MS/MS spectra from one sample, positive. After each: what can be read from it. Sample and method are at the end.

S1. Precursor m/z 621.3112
40-100%: 621.3107 [precursor]
10-40%: 433.1542 [C19H31O7P2+]; 565.2477; 83.0498 [C5H7O+]
0-10%: 147.1170 [C11H15+]; 57.0708 [C4H9+]; 227.0472 [C10H12O4P+]; 253.1352; 69.0353; 151.0156 [C4H8O4P+]; 566.2528; 235.1248; 353.1879 [C19H30O4P+]; 175.0157 [C6H8O4P+]; 283.1093; 69.0314; 195.0368; 434.1581
Best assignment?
Ion formula probably C33H51O7P2+. Estimated probability 0.58. Elutes at 4.6 min.
Candidates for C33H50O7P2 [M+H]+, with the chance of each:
- CC(C)(C)c1ccc(OP2OCC3(CO2)COP(=O)(Oc2ccc(C(C)(C)C)cc2C(C)(C)C)OC3)c(C(C)(C)C)c1 0.30
- not listed 0.70

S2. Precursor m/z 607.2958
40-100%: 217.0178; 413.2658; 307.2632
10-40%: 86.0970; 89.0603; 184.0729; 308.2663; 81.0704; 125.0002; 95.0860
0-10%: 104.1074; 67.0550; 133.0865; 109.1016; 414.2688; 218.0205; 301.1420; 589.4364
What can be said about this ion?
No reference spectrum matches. No confident formula. Low-mass fragments fit 133.0865 C6H13O3+, 109.1016 C8H13+, 104.1074 C5H14NO+, 95.0860 C7H11+, 89.0603 C4H9O2+, 86.0970 C5H12N+, 81.0704 C6H9+, 67.0550 C5H7+. Often a marker: 89.0603 (polyethylene glycol unit); isomers are possible. Elutes at 4.6 min.

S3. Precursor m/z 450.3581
40-100%: 60.0816 [C3H10N+]
10-40%: 59.0612; 149.0233 [C8H5O3+]
0-10%: 71.0862 [C5H11+]; 92.0210; 57.0708 [C4H9+]; 73.0294; 89.0604; 167.0330; 67.0550; 95.0860; 61.0849; 169.0253; 345.9778; 391.2821; 69.0702; 450.3599 [precursor]; 304.8336
What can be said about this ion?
Ion formula probably C27H48NO4+. This spectrum alone may not be enough to confirm it. Estimated probability 0.66. Elutes at 4.6 min.

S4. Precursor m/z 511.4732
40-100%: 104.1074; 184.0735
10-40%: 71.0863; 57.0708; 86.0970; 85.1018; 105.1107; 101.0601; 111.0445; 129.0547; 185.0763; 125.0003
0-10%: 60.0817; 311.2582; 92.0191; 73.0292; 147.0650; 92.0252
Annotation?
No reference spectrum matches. No confident formula. Low-mass fragments fit 129.0547 C6H9O3+, 111.0445 C6H7O2+, 104.1074 C5H14NO+, 101.0601 C5H9O2+, 86.0970 C5H12N+, 85.1018 C6H13+, 73.0292 C3H5O2+, 71.0863 C5H11+. Often a marker: 104.1074 (choline); isomers are possible. Elutes at 4.6 min.

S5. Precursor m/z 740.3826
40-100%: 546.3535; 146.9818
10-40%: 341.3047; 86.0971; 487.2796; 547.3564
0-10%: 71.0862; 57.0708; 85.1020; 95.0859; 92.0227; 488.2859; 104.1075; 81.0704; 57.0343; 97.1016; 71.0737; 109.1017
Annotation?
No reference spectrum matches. No confident formula. Low-mass fragments fit 95.0859 C7H11+, 86.0971 C5H12N+, 85.1020 C6H13+, 71.0862 C5H11+. Often a marker: 86.0971 (leucine or isoleucine immonium); isomers are possible. Elutes at 4.7 min.

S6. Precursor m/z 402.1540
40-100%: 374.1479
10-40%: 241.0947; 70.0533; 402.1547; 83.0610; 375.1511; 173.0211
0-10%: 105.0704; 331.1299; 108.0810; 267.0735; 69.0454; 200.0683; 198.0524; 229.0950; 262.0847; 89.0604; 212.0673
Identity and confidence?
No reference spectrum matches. Candidate ion formulas, none certain: C15H25N5O6P+ (score 0.13, explains 91%). Low-mass fragments fit 108.0810 C7H10N+, 105.0704 C8H9+, 83.0610 C4H7N2+, 69.0454 C3H5N2+. Elutes at 4.7 min.

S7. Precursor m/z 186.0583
40-100%: 186.0582 [precursor]
10-40%: 106.0656 [C7H8N+]
0-10%: 168.0475 [C8H10NOS+]; 93.0578 [C6H7N+•]; 130.1594; 84.9604; 125.0000; 88.0221 [C3H6NS+]; 57.0706 [C4H9+]; 74.0972; 102.9706; 92.0198
What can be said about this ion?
Ion formula probably C8H12NO2S+. Estimated probability 0.62. Elutes at 4.7 min.

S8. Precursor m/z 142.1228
40-100%: 84.0814 [C5H10N+]; 142.1228 [precursor]
10-40%: 58.0660 [C3H8N+]
0-10%: 71.0611; 72.0452 [C3H6NO+]; 99.0807; 85.0847; 60.0452; 70.0659; 83.0863; 92.0206; 100.1126; 67.0551
Annotation?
Ion C8H16NO+, likely [M+H]+ of C8H15NO; structure open. Estimated probability 0.72. Elutes at 4.7 min.

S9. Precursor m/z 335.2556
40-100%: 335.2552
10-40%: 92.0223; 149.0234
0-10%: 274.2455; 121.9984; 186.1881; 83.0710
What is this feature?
Composition C19H36NaO3+; not identified further. Another ion of the same compound would help confirm this. Elutes at 4.7 min.

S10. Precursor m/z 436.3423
40-100%: 149.0233 [C8H5O3+]
10-40%: 71.0862 [C5H11+]; 167.0345 [C8H7O4+]; 57.0707 [C4H9+]; 229.0024
0-10%: 165.0321; 73.0292 [C3H5O2+]; 69.0706 [C5H9+]; 89.0604; 81.0704 [C6H9+]; 279.1580; 117.0102; 92.0203; 147.8073; 55.0550; 183.0413; 94.8580; 278.0005
Which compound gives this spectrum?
Ion C26H46NO4+, likely [M+NH4]+ of C26H42O4; structure open. Likely class: Benzene and substituted derivatives. Estimated probability 0.88. Elutes at 4.7 min.
Candidates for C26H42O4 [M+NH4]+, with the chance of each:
- Dinonyl phthalate, CCCCCCCCCOC(=O)c1ccccc1C(=O)OCCCCCCCCC 0.11
- Octyl decyl phthalate, CCCCCCCCCCOC(=O)c1ccccc1C(=O)OCCCCCCCC 0.05
- 1-O-heptyl 2-O-undecyl benzene-1,2-dicarboxylate, CCCCCCCCCCCOC(=O)c1ccccc1C(=O)OCCCCCCC 0.04
- bis(2-ethylheptyl) benzene-1,2-dicarboxylate, CCCCCC(CC)COC(=O)c1ccccc1C(=O)OCC(CC)CCCCC 0.03
- not listed 0.77

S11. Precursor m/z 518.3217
40-100%: 307.2634 [C20H35O2+]; 104.1075 [C5H14NO+]
10-40%: 81.0706 [C6H9+]; 459.2390; 95.0861 [C7H11+]; 86.0970 [C5H12N+]; 67.0550 [C5H7+]; 146.9818 [C2H5NaO4P+]
0-10%: 69.0707 [C5H9+]; 501.3800; 89.0604; 109.1013 [C8H13+]; 83.0861; 123.1169; 313.2742; 307.2900; 107.0857; 92.0243
Identity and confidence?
A weak lead: LPC 16:0, C24H50NO7P, [M+Na]+. Estimated probability 0.69. Elutes at 4.7 min.

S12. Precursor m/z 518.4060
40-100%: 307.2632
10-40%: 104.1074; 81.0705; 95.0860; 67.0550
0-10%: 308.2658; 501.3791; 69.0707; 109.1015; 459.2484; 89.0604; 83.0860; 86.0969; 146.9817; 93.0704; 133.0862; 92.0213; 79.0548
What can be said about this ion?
Composition C28H56NO7+; not identified further. Much of the strong signal is not assigned to this ion. Elutes at 4.8 min.

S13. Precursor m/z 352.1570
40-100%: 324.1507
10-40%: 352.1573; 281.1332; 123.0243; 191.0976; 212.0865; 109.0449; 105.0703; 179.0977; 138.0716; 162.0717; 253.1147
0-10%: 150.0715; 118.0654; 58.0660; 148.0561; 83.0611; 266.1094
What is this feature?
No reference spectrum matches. No confident formula. Low-mass fragments fit 118.0654 C8H8N+, 105.0703 C8H9+, 83.0611 C4H7N2+. Elutes at 4.8 min.

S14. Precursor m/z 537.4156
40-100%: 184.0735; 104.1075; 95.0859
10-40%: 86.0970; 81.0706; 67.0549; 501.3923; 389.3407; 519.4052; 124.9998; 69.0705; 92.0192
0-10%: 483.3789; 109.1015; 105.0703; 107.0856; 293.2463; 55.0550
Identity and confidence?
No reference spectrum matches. No confident formula. Low-mass fragments fit 109.1015 C8H13+, 107.0856 C8H11+, 105.0703 C8H9+, 104.1075 C5H14NO+, 95.0859 C7H11+, 86.0970 C5H12N+, 81.0706 C6H9+, 69.0705 C5H9+, 67.0549 C5H7+. Often a marker: 104.1075 (choline); isomers are possible. Elutes at 4.8 min.

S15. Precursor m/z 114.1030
40-100%: 71.0611 [C3H7N2+]; 114.1031 [precursor]
10-40%: 96.0813; 58.0660 [C3H8N+]
0-10%: 88.9373; 56.0504 [C3H6N+]; 72.0451; 70.0658 [C4H8N+]; 55.0187; 68.0503; 83.0861; 79.0550; 92.0191; 97.0844; 94.0657; 86.0721; 55.0551; 81.0581
Best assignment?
Ion C5H12N3+, likely [M+H]+ of C5H11N3; structure open. Estimated probability 0.73. Elutes at 4.8 min.

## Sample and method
MS platform: Q-Exactive MS
Study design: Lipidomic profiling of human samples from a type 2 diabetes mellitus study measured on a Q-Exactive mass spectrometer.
Sample metadata: run type: pooled QC
Data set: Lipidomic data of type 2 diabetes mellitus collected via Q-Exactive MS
Keywords: metabolomics
